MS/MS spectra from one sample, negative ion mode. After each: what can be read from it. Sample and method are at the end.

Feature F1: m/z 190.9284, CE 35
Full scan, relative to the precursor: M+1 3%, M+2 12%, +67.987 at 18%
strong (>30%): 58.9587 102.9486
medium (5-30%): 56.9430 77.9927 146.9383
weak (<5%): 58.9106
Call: Reads as inorganic or metal-containing ion. Observed at 831 s.

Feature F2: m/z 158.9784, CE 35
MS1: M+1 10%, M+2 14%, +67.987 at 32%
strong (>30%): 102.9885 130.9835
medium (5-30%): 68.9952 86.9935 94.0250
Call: Reads as magnesium adduct ion (MgC3H3O6-). A better scan would help confirm this. Observed at 831 s.

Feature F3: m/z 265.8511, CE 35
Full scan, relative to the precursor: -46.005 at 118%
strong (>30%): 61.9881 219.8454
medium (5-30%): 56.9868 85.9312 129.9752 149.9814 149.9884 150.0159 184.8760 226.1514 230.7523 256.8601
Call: Reads as inorganic or metal-containing ion. Observed at 831 s.

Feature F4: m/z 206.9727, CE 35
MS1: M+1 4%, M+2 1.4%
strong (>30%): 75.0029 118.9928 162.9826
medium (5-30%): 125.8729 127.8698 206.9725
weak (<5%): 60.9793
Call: Reads as inorganic or metal-containing ion. A better scan would help confirm this. Observed at 832 s.

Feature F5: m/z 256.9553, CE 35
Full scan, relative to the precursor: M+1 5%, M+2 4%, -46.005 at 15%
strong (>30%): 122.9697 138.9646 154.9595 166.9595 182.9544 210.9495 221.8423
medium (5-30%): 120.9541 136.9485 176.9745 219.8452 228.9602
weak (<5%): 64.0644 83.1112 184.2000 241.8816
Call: Reads as inorganic or metal-containing ion. Observed at 832 s.

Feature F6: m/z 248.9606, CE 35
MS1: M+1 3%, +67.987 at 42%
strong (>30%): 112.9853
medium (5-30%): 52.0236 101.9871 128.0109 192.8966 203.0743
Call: Reads as inorganic or metal-containing ion. Observed at 832 s.

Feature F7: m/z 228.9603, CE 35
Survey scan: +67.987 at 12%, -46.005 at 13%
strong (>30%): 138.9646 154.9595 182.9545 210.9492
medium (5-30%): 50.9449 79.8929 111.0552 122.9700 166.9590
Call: Reads as inorganic or metal-containing ion. Observed at 833 s.

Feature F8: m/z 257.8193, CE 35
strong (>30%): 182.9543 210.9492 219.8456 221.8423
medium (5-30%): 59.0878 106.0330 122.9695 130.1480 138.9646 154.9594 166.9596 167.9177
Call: Reads as inorganic or metal-containing ion. Observed at 833 s.

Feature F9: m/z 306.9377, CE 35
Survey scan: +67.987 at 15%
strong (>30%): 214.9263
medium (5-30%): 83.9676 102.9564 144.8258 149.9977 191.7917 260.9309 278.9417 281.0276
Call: Reads as inorganic or metal-containing ion. Observed at 833 s.

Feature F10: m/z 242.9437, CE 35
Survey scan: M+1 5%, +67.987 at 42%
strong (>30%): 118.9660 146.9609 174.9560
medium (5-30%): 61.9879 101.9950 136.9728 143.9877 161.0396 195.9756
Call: Reads as inorganic or metal-containing ion. A better scan would help confirm this. Observed at 834 s.

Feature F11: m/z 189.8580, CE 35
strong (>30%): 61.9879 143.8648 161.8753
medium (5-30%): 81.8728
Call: Reads as inorganic or metal-containing ion. A better scan would help confirm this. Observed at 834 s.

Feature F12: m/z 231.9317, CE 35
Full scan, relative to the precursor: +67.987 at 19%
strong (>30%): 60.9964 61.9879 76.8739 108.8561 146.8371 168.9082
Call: Reads as inorganic or metal-containing ion. Observed at 834 s.

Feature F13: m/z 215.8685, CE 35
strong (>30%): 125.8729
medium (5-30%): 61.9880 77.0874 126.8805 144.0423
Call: Reads as inorganic or metal-containing ion. Observed at 835 s.

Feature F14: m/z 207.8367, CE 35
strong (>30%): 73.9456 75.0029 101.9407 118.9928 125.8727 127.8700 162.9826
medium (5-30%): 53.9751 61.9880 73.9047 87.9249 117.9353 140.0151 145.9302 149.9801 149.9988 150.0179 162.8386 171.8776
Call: Reads as inorganic or metal-containing ion. The spectrum may be mixed. Observed at 835 s.

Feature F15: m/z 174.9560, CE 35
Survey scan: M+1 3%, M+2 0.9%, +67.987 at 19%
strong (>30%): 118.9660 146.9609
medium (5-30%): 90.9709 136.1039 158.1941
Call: Reads as calcium adduct ion (CaC3H3O6-). Observed at 835 s.

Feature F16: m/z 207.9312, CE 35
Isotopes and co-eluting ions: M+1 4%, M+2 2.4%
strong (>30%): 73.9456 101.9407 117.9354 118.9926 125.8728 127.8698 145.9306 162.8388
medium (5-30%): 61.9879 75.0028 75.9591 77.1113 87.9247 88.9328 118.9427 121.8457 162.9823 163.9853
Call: Reads as inorganic or metal-containing ion. Observed at 836 s.

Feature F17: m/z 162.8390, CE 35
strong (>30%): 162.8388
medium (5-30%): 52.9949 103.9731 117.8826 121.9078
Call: Reads as inorganic or metal-containing ion. Observed at 836 s.

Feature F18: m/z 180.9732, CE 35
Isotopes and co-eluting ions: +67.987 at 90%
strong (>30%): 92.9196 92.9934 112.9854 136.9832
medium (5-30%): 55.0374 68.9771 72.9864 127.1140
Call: Reads as inorganic or metal-containing ion. Observed at 836 s.

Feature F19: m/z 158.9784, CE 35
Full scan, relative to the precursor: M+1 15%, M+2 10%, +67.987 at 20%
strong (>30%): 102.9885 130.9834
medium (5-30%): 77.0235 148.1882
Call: Reads as magnesium adduct ion (MgC3H3O6-). A better scan would help confirm this. Observed at 836 s.

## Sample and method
Source: Vibrio cholerae
Acquired on: Thermo Fusion Orbitrap
Run details: material: bacterial cells; method: rp neg; strain: N16961 background
Dataset: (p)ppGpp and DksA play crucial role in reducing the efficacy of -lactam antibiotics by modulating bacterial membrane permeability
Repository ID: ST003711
